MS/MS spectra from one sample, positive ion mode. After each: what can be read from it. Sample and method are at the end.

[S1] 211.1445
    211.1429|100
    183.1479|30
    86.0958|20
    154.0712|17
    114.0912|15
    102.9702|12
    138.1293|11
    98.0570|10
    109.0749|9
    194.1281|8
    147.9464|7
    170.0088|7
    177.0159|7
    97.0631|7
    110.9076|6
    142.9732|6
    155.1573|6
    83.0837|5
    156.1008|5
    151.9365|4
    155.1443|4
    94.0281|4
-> [M+H]+ of C11H18N2O2; a weak lead is Cyclo(proline-leucine), CC(C)CC1NC(=O)C2CCCN2C1=O or something close to it. It comes off at 264 s.

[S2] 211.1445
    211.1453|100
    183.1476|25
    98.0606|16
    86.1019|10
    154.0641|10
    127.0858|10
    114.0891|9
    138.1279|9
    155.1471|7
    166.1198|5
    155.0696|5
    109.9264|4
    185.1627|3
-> [M+H]+ of C11H18N2O2; a weak lead is Cyclo(proline-leucine), CC(C)CC1NC(=O)C2CCCN2C1=O or something close to it. Likely class: Carboxylic acids and derivatives. It comes off at 265 s.
Candidates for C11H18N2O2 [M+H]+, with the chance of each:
- Cyclo(proline-leucine), CC(C)CC1NC(=O)C2CCCN2C1=O, p=0.43
- CCCCC1NC(=O)C2CCCN2C1=O, p=0.04
- not listed, p=0.53
Assigned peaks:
- m/z 211.1453 C11H19N2O2+ (precursor)
- m/z 183.1476 C10H19N2O+ (CO lost)
- m/z 138.1279 C9H16N+ (C2H3NO2 lost)
- m/z 127.0858 C6H11N2O+ (C5H8O lost)
- m/z 98.0606 C5H8NO+

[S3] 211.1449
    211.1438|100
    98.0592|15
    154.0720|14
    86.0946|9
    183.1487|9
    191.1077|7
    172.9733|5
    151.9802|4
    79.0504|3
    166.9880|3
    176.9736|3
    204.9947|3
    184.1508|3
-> [M+H]+ of C11H18N2O2; a weak lead is Cyclo(proline-leucine), CC(C)CC1NC(=O)C2CCCN2C1=O or something close to it. It comes off at 269 s.
Candidates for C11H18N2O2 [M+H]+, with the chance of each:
- Cyclo(proline-leucine), CC(C)CC1NC(=O)C2CCCN2C1=O, p=0.43
- CCCCC1NC(=O)C2CCCN2C1=O, p=0.04
- not listed, p=0.53
Assigned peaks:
- m/z 211.1438 C11H19N2O2+ (precursor)
- m/z 183.1487 C10H19N2O+ (CO lost)
- m/z 98.0592 C5H8NO+
- m/z 86.0946 C5H12N+

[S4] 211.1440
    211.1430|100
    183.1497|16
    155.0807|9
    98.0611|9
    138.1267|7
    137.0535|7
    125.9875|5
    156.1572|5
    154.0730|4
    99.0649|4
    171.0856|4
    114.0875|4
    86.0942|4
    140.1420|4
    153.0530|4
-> [M+H]+ of C11H18N2O2; a weak lead is Cyclo(proline-leucine), CC(C)CC1NC(=O)C2CCCN2C1=O or something close to it. It comes off at 271 s.
Candidates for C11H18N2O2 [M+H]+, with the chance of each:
- Cyclo(proline-leucine), CC(C)CC1NC(=O)C2CCCN2C1=O, p=0.43
- CCCCC1NC(=O)C2CCCN2C1=O, p=0.08
- not listed, p=0.49
Assigned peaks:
- m/z 211.1430 C11H19N2O2+ (precursor)
- m/z 183.1497 C10H19N2O+ (CO lost)
- m/z 155.0807 C7H11N2O2+ (C4H8 lost)
- m/z 140.1420 C9H18N+ (C2HNO2 lost)
- m/z 138.1267 C9H16N+ (C2H3NO2 lost)
- m/z 98.0611 C5H8NO+

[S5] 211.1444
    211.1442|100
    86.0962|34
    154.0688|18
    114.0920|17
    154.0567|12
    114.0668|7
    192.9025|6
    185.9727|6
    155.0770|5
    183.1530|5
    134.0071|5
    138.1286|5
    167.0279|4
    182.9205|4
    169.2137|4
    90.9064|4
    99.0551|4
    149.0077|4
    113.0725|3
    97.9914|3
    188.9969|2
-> [M+H]+ of C11H18N2O2; a weak lead is Cyclo(proline-leucine), CC(C)CC1NC(=O)C2CCCN2C1=O or something close to it. It comes off at 272 s.

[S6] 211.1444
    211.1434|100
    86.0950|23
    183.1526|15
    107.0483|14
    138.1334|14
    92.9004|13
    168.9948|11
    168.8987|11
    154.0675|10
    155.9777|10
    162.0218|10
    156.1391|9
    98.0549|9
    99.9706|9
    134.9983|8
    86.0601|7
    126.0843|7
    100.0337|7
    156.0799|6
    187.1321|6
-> Composition C11H19N2O2+; not identified further. It comes off at 274 s.

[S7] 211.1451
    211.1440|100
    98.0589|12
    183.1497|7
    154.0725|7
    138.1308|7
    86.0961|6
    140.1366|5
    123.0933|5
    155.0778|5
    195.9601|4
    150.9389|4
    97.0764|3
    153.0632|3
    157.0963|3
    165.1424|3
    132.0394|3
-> Likely formula C11H18N2O2 ([M+H]+, ion C11H19N2O2+). It comes off at 275 s.
Candidates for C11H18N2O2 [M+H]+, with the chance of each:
- Cyclo(proline-leucine), CC(C)CC1NC(=O)C2CCCN2C1=O, p=0.43
- CCCCC1NC(=O)C2CCCN2C1=O, p=0.09
- 3-butan-2-yl-1-cyclopropylpiperazine-2,5-dione, CCC(C)C1NC(=O)CN(C2CC2)C1=O, p=0.03
- not listed, p=0.45
Assigned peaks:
- m/z 211.1440 C11H19N2O2+ (precursor)
- m/z 183.1497 C10H19N2O+ (CO lost)
- m/z 157.0963 C7H13N2O2+ (C4H6 lost)
- m/z 98.0589 C5H8NO+
- m/z 97.0764 C5H9N2+
- m/z 86.0961 C5H12N+

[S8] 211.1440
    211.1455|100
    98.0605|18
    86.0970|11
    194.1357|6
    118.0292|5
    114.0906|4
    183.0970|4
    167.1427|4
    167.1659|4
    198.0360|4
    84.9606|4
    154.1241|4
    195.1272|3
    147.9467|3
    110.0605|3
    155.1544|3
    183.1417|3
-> Likely formula C11H18N2O2 ([M+H]+, ion C11H19N2O2+). It comes off at 276 s.

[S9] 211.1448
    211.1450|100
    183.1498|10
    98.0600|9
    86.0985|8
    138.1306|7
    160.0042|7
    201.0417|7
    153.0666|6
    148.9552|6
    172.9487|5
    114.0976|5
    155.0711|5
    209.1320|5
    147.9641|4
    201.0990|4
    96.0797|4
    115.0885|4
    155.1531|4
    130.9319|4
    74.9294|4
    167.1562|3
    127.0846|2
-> Likely formula C11H18N2O2 ([M+H]+, ion C11H19N2O2+). It comes off at 277 s.

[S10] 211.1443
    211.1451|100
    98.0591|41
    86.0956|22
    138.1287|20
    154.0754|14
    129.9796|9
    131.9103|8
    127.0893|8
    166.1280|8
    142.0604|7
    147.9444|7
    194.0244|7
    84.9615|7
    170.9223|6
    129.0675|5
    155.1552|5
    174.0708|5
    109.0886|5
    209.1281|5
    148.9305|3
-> Likely formula C11H18N2O2 ([M+H]+, ion C11H19N2O2+). It comes off at 280 s.

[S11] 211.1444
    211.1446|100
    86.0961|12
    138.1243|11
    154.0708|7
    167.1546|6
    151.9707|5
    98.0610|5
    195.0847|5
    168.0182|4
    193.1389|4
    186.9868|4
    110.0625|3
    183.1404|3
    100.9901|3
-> Likely formula C11H18N2O2 ([M+H]+, ion C11H19N2O2+). It comes off at 282 s.

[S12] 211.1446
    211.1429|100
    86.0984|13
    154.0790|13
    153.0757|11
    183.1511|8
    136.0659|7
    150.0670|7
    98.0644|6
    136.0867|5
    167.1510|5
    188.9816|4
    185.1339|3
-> Composition C11H19N2O2+; not identified further. This scan alone may not settle the call. It comes off at 283 s.

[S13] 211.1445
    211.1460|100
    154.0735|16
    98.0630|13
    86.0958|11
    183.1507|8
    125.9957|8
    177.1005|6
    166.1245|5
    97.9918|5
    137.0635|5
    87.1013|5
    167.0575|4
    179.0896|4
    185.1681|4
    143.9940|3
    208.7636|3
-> [M+H]+ of C11H18N2O2; a weak lead is Cyclo(proline-leucine), CC(C)CC1NC(=O)C2CCCN2C1=O or something close to it. It comes off at 286 s.

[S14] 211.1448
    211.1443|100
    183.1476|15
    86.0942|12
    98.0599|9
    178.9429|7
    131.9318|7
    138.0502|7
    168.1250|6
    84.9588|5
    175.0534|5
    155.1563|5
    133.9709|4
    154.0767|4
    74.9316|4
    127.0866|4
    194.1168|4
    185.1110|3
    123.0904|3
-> Likely formula C11H18N2O2 ([M+H]+, ion C11H19N2O2+). It comes off at 287 s.

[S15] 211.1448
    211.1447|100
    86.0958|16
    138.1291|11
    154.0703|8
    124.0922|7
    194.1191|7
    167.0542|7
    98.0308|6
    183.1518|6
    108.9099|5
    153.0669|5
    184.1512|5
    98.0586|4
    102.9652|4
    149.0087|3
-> [M+H]+ of C11H18N2O2; a weak lead is Cyclo(proline-leucine), CC(C)CC1NC(=O)C2CCCN2C1=O or something close to it. It comes off at 288 s.

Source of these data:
Species named by the depositors: Escherichia coli
Mass spectrometer: maXis 4G
Run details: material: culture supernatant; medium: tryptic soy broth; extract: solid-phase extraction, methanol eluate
Study: AMG Bloom Attack
